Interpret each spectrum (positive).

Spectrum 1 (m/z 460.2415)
70.0653 (14, C4H8N+), 72.0810 (64, C4H10N+), 83.0858 (6, C6H11+), 84.0444 (7, C4H6NO+), 86.0965 (100, C5H12N+), 97.1117 (6), 101.0708 (8, C4H9N2O+), 116.0705 (10, C5H10NO2+), 129.1017 (14, C6H13N2O+), 130.0493 (12, C5H8NO3+), 140.0681 (14, C5H8N4O+•), 187.1077 (10, C8H15N2O3+), 197.1284 (8, C10H17N2O2+), 201.0851 (7), 201.1228 (13, C9H17N2O3+), 229.1173 (10, C10H17N2O4+), 231.0966 (11, C9H15N2O5+)
Annotation: Tentative composition C19H34N5O8+. RT 1.1 min.

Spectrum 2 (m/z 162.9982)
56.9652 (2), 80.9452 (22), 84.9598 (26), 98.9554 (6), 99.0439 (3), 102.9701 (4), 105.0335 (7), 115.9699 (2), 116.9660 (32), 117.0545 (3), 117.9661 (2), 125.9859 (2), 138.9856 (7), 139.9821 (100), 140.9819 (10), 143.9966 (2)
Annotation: Reads as inorganic or metal-containing ion. RT 1.1 min.

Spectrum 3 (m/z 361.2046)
70.0654 (7, C4H8N+), 74.0602 (17, C3H8NO+), 84.0809 (5, C5H10N+), 86.0965 (100, C5H12N+), 87.0998 (6), 129.1019 (6, C6H13N2O+), 132.1017 (26, C6H14NO2+), 140.0701 (12, C7H10NO2+), 156.0765 (6, C6H10N3O2+), 164.1068 (5, C10H14NO+ (loss of C5H15N3O5)), 185.0919 (8, C8H13N2O3+ (loss of C7H16N2O3)), 191.1032 (6, C7H15N2O4+ (loss of C8H14N2O2)), 199.1805 (29, C11H23N2O+ (loss of C4H6N2O5)), 200.1277 (21, C10H18NO3+ (loss of C5H11N3O3)), 203.1021 (7, C8H15N2O4+ (loss of C7H14N2O2)), 227.1752 (7, C12H23N2O2+ (loss of C3H6N2O4)), 307.1649 (17), 325.1759 (10)
Annotation: C15H29N4O6+; most likely C15H28N4O6 as [M+H]+. No structure assigned. This scan alone may not settle the call. RT 1.1 min.
Chance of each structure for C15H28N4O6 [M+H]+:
Thr-Gln-Leu, CC(C)CC(NC(=O)C(CCC(N)=O)NC(=O)C(N)C(C)O)C(=O)O 0.14
Thr-Gln-Ile, CCC(C)C(NC(=O)C(CCC(N)=O)NC(=O)C(N)C(C)O)C(=O)O 0.08
not listed 0.78

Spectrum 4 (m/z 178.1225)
55.9349 (2), 58.0656 (20, C3H8N+ dimethyliminium), 59.0734 (1), 88.0215 (1), 88.9682 (1), 90.9476 (1), 91.0542 (12, C7H7+ (loss of C4H9NO)), 92.0574 (1), 113.9637 (1), 119.0491 (48, C8H7O+ (loss of C3H9N)), 120.0524 (4), 128.9506 (6), 135.9453 (2), 146.9613 (3), 153.9565 (1), 155.9745 (2), 158.9613 (1), 178.1225 (100, precursor)
Annotation: [M]+ of C11H16NO, probably trimethyl(phenacyl)azanium, C[N+](C)(C)CC(=O)c1ccccc1. RT 1.2 min.
Chance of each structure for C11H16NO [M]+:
trimethyl(phenacyl)azanium, C[N+](C)(C)CC(=O)c1ccccc1 0.76
not listed 0.24

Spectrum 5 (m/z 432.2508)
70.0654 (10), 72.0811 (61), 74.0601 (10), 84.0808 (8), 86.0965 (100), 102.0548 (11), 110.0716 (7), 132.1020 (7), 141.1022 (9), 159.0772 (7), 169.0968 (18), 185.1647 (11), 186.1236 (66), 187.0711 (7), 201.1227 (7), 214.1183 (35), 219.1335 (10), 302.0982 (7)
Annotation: By mass alone: 102.0548 C4H8NO2+, 86.0965 C5H12N+, 84.0808 C5H10N+, 74.0601 C3H8NO+, 72.0811 C4H10N+, 70.0654 C4H8N+. Commonly read as 86.0965 (leucine or isoleucine immonium), though other structures fit. RT 1.2 min.

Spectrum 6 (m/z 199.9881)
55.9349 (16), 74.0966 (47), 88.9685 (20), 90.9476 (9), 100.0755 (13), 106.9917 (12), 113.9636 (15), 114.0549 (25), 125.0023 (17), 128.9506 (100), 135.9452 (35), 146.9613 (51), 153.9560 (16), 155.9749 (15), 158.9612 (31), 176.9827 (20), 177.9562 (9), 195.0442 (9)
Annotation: Probably not a sample metabolite as such: iron adduct ion, FeC4H13O3Cl+. RT 1.2 min.

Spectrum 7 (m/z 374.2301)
70.0653 (7, C4H8N+), 72.0811 (13, C4H10N+), 84.0809 (7, C5H10N+), 86.0965 (100, C5H12N+), 87.0997 (5), 129.1020 (5, C6H13N2O+), 132.1016 (11, C6H14NO2+), 141.0657 (7, C6H9N2O2+), 143.1177 (11, C7H15N2O+), 148.0599 (6, C5H10NO4+), 159.0763 (8, C6H11N2O3+), 187.0712 (6, C7H11N2O4+ (loss of C10H21NO2)), 189.1233 (16, C8H17N2O3+ (loss of C9H15NO3)), 199.1803 (38, C11H23N2O+ (loss of C6H9NO5)), 200.1835 (5), 203.1389 (5, C9H19N2O3+ (loss of C8H13NO3)), 227.1757 (12, C12H23N2O2+ (loss of C5H9NO4)), 261.1436 (6, C11H21N2O5+ (loss of C6H11NO))
Annotation: C17H32N3O6+; most likely C17H31N3O6 as [M+H]+. No structure assigned. RT 1.3 min.
Chance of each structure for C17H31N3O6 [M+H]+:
Leu-Leu-Glu, CC(C)CC(N)C(=O)NC(CC(C)C)C(=O)NC(CCC(=O)O)C(=O)O 0.11
Ile-Leu-Glu, CCC(C)C(N)C(=O)NC(CC(C)C)C(=O)NC(CCC(=O)O)C(=O)O 0.06
Ile-Ile-Glu, CCC(C)C(N)C(=O)NC(C(=O)NC(CCC(=O)O)C(=O)O)C(C)CC 0.04
not listed 0.79

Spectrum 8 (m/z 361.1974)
70.0654 (14, C4H8N+), 74.0603 (28, C3H8NO+), 84.0445 (12, C4H6NO+), 86.0965 (50, C5H12N+), 102.0548 (13, C4H8NO2+), 116.0707 (18, C5H10NO2+), 132.1019 (22, C6H14NO2+), 140.0703 (34, C7H10NO2+), 164.1076 (26, C10H14NO+ (loss of C6H15NO6)), 168.0657 (16, C8H10NO3+ (loss of C8H19NO4)), 185.0921 (16, C8H13N2O3+ (loss of C8H16O4)), 200.1278 (100, C10H18NO3+ (loss of C6H11NO4)), 203.1024 (82, C8H15N2O4+ (loss of C8H14O3)), 218.1388 (19, C10H20NO4+ (loss of C6H9NO3)), 231.0975 (57, C9H15N2O5+ (loss of C7H14O2)), 307.1645 (62, C16H23N2O4+ (loss of 3 H2O)), 325.1748 (40, C16H25N2O5+ (loss of 2 H2O)), 343.1869 (17, C16H27N2O6+ (loss of H2O))
Annotation: C16H29N2O7+; most likely C16H28N2O7 as [M+H]+. No structure assigned. Class: Carboxylic acids and derivatives. RT 1.3 min.

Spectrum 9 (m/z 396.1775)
70.0653 (9, C4H8N+), 72.0810 (100, C4H10N+), 84.0809 (16, C5H10N+), 86.0964 (22, C5H12N+), 87.0556 (6, C3H7N2O+), 88.0395 (5, C3H6NO2+), 110.0716 (7, C5H8N3+), 120.0807 (36, C8H10N+), 127.0862 (6, C6H11N2O+), 129.1024 (9, C6H13N2O+), 136.0759 (31, C8H10NO+), 142.0868 (5, C7H12NO2+), 165.0540 (17, C9H9O3+), 169.0973 (17, C8H13N2O2+), 182.0813 (20, C9H12NO3+), 186.1236 (5, C8H16N3O2+), 187.1075 (82, C8H15N2O3+), 215.1028 (24, C9H15N2O4+ (loss of C9H11NO3))
Annotation: [M+H]+ of C18H25N3O7; a weak lead is Asp-Val-Tyr, CC(C)C(NC(=O)C(N)CC(=O)O)C(=O)NC(Cc1ccc(O)cc1)C(=O)O or something close to it. RT 1.3 min.
Chance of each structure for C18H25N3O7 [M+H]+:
Asp-Val-Tyr, CC(C)C(NC(=O)C(N)CC(=O)O)C(=O)NC(Cc1ccc(O)cc1)C(=O)O 0.60
Val-Asp-Tyr, CC(C)C(N)C(=O)NC(CC(=O)O)C(=O)NC(Cc1ccc(O)cc1)C(=O)O 0.06
not listed 0.34

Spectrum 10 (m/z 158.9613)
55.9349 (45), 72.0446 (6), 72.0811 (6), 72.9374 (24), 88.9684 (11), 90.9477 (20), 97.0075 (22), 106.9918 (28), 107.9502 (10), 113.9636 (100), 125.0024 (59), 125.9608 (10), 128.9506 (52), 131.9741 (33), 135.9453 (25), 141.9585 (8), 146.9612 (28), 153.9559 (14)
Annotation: Reads as inorganic or metal-containing ion. RT 1.3 min.

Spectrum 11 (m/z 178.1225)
55.9349 (1), 58.0656 (21, C3H8N+ dimethyliminium), 59.0688 (1), 59.0734 (2), 88.0216 (1), 88.9684 (1), 91.0541 (12, C7H7+ (loss of C4H9NO)), 92.0576 (1), 119.0491 (49, C8H7O+ (loss of C3H9N)), 120.0524 (5), 128.9506 (4), 135.9453 (2), 145.0282 (1), 146.9613 (2), 153.9552 (1), 155.9746 (2), 160.0757 (1), 178.1225 (100, precursor)
Annotation: [M]+ of C11H16NO, probably trimethyl(phenacyl)azanium, C[N+](C)(C)CC(=O)c1ccccc1. This scan alone may not settle the call. RT 1.3 min.
Chance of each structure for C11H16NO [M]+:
trimethyl(phenacyl)azanium, C[N+](C)(C)CC(=O)c1ccccc1 0.72
not listed 0.28

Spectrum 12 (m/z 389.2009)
70.0654 (18, C4H8N+), 72.0810 (23, C4H10N+), 84.0444 (41, C4H6NO+), 86.0965 (96, C5H12N+), 102.0549 (48, C4H8NO2+), 129.1020 (16, C6H13N2O+), 132.1018 (100, C6H14NO2+), 141.0655 (27, C6H9N2O2+), 143.1177 (15, C7H15N2O+), 155.0815 (18, C7H11N2O2+), 159.0766 (41, C6H11N2O3+), 173.0914 (39, C7H13N2O3+), 187.0712 (58, C7H11N2O4+), 189.1235 (33, C8H17N2O3+), 195.0767 (18, C9H11N2O3+ (loss of C7H18N2O4)), 201.0867 (37, C8H13N2O4+ (loss of C8H16N2O3)), 203.1386 (41, C9H19N2O3+ (loss of C7H10N2O4)), 258.1081 (25, C10H16N3O5+ (loss of C6H13NO2))
Annotation: C16H29N4O7+; most likely C16H28N4O7 as [M+H]+. No structure assigned. This scan alone may not settle the call. RT 1.3 min.

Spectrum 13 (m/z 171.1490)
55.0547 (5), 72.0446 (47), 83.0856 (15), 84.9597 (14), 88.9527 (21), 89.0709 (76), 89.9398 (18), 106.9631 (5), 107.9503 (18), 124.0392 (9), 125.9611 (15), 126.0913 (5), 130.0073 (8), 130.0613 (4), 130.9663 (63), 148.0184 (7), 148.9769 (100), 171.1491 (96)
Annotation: Tentative composition C9H19N2O+. Some main peaks are unassigned, so the spectrum may be mixed. RT 1.3 min.

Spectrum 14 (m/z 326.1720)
70.0654 (46, C4H8N+), 72.0810 (10, C4H10N+), 84.0444 (5, C4H6NO+), 84.0808 (12, C5H10N+), 86.0966 (19, C5H12N+), 95.0603 (15, C5H7N2+), 110.0712 (23, C5H8N3+), 112.0866 (13, C5H10N3+), 116.0705 (5, C5H10NO2+), 120.0807 (10, C8H10N+), 129.1023 (5, C6H13N2O+ (loss of C9H11NO4)), 152.0947 (5, C8H12N2O+•), 156.0768 (15, C6H10N3O2+ (loss of C9H14O3)), 183.1488 (12, C10H19N2O+ (loss of C5H5NO4)), 211.1445 (12, C11H19N2O2+ (loss of C4H5NO3)), 213.1233 (29, C10H17N2O3+ (loss of C5H7NO2)), 233.0362 (5), 326.1705 (100, precursor)
Annotation: C15H24N3O5+; most likely C15H23N3O5 as [M+H]+. No structure assigned. RT 1.4 min.

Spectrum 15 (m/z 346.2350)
70.0654 (18, C4H8N+), 72.0810 (54, C4H10N+), 84.0445 (5, C4H6NO+), 84.0808 (6, C5H10N+), 86.0964 (100, C5H12N+), 87.0998 (6), 102.0551 (5, C4H8NO2+), 116.0705 (4), 129.1021 (6, C6H13N2O+), 169.1330 (5, C9H17N2O+ (loss of C7H15NO4)), 183.1122 (5, C9H15N2O2+ (loss of C7H17NO3)), 199.1802 (47, C11H23N2O+ (loss of C5H9NO4)), 200.1837 (5), 201.1233 (13, C9H17N2O3+ (loss of C7H15NO2)), 215.1395 (3), 227.1757 (16, C12H23N2O2+ (loss of C4H9NO3)), 229.1180 (19, C10H17N2O4+ (loss of C6H15NO)), 304.1283 (13)
Annotation: [M+H]+ of C16H31N3O5; a weak lead is Leu-Thr-Ile, CCC(C)C(NC(=O)C(NC(=O)C(N)CC(C)C)C(C)O)C(=O)O or something close to it. RT 1.4 min.

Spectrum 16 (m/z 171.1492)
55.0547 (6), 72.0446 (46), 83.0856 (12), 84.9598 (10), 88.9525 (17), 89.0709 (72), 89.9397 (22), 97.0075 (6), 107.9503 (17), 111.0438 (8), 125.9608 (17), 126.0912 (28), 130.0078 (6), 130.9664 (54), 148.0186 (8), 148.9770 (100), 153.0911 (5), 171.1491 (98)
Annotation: Tentative composition C9H19N2O+. RT 1.5 min.

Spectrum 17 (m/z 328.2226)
70.0654 (25, C4H8N+), 72.0810 (37, C4H10N+), 84.0809 (4, C5H10N+), 86.0965 (80, C5H12N+), 87.0996 (4), 110.0712 (5, C5H8N3+), 116.0705 (100, C5H10NO2+), 117.0737 (5), 129.1023 (5, C6H13N2O+ (loss of C10H17NO3)), 185.1647 (66, C10H21N2O+ (loss of C6H9NO3)), 186.1682 (9), 213.1595 (24, C11H21N2O2+ (loss of C5H9NO2)), 214.1634 (3), 264.0178 (6), 272.1725 (3), 281.1669 (4), 282.0283 (6), 311.1462 (3)
Annotation: [M+H]+ of C16H29N3O4; a weak lead is Leu-Val-Pro, CC(C)CC(N)C(=O)NC(C(=O)N1CCCC1C(=O)O)C(C)C or something close to it. Class: Carboxylic acids and derivatives. RT 1.7 min.
Chance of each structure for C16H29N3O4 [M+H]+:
Ile-Val-Pro, CCC(C)C(N)C(=O)NC(C(=O)N1CCCC1C(=O)O)C(C)C 0.10
Val-Ile-Pro, CCC(C)C(NC(=O)C(N)C(C)C)C(=O)N1CCCC1C(=O)O 0.08
Leu-Val-Pro, CC(C)CC(N)C(=O)NC(C(=O)N1CCCC1C(=O)O)C(C)C 0.06
Val-Leu-Pro, CC(C)CC(NC(=O)C(N)C(C)C)C(=O)N1CCCC1C(=O)O 0.04
not listed 0.72

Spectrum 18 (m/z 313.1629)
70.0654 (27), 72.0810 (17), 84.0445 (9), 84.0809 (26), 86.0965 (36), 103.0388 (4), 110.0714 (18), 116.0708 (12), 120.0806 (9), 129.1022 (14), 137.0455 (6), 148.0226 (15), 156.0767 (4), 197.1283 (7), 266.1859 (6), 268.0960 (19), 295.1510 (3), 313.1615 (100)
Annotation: By mass alone: 120.0806 C8H10N+, 116.0708 C5H10NO2+, 103.0388 C4H7O3+, 86.0965 C5H12N+, 84.0809 C5H10N+, 84.0445 C4H6NO+, 72.0810 C4H10N+, 70.0654 C4H8N+. Commonly read as 120.0806 (phenylalanine immonium), 86.0965 (leucine or isoleucine immonium), 84.0809 (lysine or pipecolate immonium), though other structures fit. RT 1.7 min.

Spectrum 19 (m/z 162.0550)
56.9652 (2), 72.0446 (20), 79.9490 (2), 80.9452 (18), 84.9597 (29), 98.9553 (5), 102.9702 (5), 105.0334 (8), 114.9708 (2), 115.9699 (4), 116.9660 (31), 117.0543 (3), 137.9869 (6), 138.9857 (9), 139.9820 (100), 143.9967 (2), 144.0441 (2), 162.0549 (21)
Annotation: Probably not a sample metabolite as such: magnesium adduct ion, MgC3H12N3OS+. RT 1.7 min.

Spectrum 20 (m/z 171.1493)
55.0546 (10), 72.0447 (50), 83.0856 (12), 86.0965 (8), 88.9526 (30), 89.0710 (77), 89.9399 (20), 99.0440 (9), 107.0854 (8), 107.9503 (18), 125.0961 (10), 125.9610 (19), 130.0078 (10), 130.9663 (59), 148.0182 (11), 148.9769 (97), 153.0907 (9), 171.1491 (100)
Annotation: Tentative composition C9H19N2O+. Some main peaks are unassigned, so the spectrum may be mixed. RT 1.8 min.

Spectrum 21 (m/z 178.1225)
55.9348 (1), 58.0656 (19, C3H8N+ dimethyliminium), 59.0734 (1), 88.0214 (1), 91.0542 (12, C7H7+ (loss of C4H9NO)), 92.0572 (1), 119.0491 (47, C8H7O+ (loss of C3H9N)), 120.0524 (4), 123.0440 (2), 128.9506 (3), 135.9451 (1), 145.0277 (1), 146.9611 (1), 151.0754 (1), 153.9559 (1), 155.9745 (2), 161.0600 (1), 178.1225 (100, precursor)
Annotation: [M]+ of C11H16NO, probably trimethyl(phenacyl)azanium, C[N+](C)(C)CC(=O)c1ccccc1. This scan alone may not settle the call. RT 1.9 min.
Chance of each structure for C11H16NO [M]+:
trimethyl(phenacyl)azanium, C[N+](C)(C)CC(=O)c1ccccc1 0.72
not listed 0.28

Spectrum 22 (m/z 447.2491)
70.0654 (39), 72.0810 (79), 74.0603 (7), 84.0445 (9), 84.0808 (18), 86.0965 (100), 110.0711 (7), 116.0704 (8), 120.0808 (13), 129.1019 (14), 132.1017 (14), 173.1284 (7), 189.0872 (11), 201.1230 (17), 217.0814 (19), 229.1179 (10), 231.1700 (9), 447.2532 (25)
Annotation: By mass alone: 120.0808 C8H10N+, 116.0704 C5H10NO2+, 86.0965 C5H12N+, 84.0808 C5H10N+, 84.0445 C4H6NO+, 74.0603 C3H8NO+, 72.0810 C4H10N+, 70.0654 C4H8N+. Commonly read as 86.0965 (leucine or isoleucine immonium), 84.0808 (lysine or pipecolate immonium), 70.0654 (proline immonium), though other structures fit. Formula candidates: C24H35N2O6+ (93% of fragment height). RT 1.9 min.

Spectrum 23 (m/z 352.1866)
60.0448 (7, C2H6NO+), 70.0654 (7, C4H8N+), 72.0810 (35, C4H10N+), 84.0810 (6, C5H10N+), 86.0965 (19, C5H12N+), 87.0553 (8, C3H7N2O+), 114.0913 (8, C6H12NO+), 120.0807 (19, C8H10N+), 129.1022 (7, C6H13N2O+), 136.0755 (12, C8H10NO+), 159.1128 (100, C7H15N2O2+ (loss of C10H11NO3)), 160.1163 (8), 166.0862 (22, C9H12NO2+ (loss of C8H14N2O3)), 187.1077 (25, C8H15N2O3+ (loss of C9H11NO2)), 194.0813 (8, C10H12NO3+ (loss of C7H14N2O2)), 253.1181 (5, C12H17N2O4+ (loss of C5H9NO)), 322.1729 (4), 352.1830 (4, precursor)
Annotation: [M+H]+ of C17H25N3O5; a weak lead is Val-Ser-Phe, CC(C)C(N)C(=O)NC(CO)C(=O)NC(Cc1ccccc1)C(=O)O or something close to it. Class: Polypeptides. RT 2.1 min.
Chance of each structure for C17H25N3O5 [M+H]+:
Val-Ser-Phe, CC(C)C(N)C(=O)NC(CO)C(=O)NC(Cc1ccccc1)C(=O)O 0.69
Ser-Val-Phe, CC(C)C(NC(=O)C(N)CO)C(=O)NC(Cc1ccccc1)C(=O)O 0.04
not listed 0.27

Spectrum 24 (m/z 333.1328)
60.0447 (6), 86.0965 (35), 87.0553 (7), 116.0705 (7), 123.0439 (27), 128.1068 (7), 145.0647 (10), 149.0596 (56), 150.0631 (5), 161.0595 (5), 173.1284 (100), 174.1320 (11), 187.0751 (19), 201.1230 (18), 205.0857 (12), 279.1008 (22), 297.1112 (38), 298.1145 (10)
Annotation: Neutral losses: 2 H2O to 297.1112, 3 H2O to 279.1008, C6H10O4 to 187.0751. By mass alone: 116.0705 C5H10NO2+, 87.0553 C3H7N2O+, 86.0965 C5H12N+, 60.0447 C2H6NO+. Commonly read as 86.0965 (leucine or isoleucine immonium), though other structures fit. RT 2.2 min.

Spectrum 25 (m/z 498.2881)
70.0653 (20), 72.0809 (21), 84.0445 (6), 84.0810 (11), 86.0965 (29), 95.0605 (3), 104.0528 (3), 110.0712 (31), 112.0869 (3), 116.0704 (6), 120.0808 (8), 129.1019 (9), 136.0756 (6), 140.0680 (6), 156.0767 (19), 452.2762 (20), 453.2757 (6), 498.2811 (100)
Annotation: By mass alone: 120.0808 C8H10N+, 116.0704 C5H10NO2+, 95.0605 C5H7N2+, 86.0965 C5H12N+, 84.0810 C5H10N+, 84.0445 C4H6NO+, 72.0809 C4H10N+, 70.0653 C4H8N+. Commonly read as 120.0808 (phenylalanine immonium), 86.0965 (leucine or isoleucine immonium), 84.0810 (lysine or pipecolate immonium), though other structures fit. RT 2.3 min.

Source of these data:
Sample origin: Mus musculus
MS platform: Q Exactive
Study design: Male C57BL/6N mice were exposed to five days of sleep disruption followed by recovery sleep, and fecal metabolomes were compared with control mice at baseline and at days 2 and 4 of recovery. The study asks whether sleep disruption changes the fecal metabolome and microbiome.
Method: C18 UHPLC, Q Exactive, positive mode
Material: feces
Strain: C57BL/6N
Study: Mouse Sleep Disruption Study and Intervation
Keywords: Sleep Disruption
Repository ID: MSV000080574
